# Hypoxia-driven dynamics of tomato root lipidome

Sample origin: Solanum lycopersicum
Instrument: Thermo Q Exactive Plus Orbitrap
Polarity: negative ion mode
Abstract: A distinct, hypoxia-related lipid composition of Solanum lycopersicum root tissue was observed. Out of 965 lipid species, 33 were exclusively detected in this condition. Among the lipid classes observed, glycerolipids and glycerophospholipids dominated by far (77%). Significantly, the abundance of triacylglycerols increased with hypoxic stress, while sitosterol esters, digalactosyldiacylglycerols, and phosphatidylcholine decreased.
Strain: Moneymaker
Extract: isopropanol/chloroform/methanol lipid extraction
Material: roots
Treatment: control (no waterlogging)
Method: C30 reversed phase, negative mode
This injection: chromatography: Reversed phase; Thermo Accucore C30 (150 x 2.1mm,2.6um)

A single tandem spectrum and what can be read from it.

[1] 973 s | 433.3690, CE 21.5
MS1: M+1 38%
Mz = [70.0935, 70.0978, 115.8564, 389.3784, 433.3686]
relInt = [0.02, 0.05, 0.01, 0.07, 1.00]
ion = ["", "", "", "C27H49O- loss of CO2", "C28H49O3- precursor"]
Assignment: Best ion formula, uncertain: C28H49O3-.
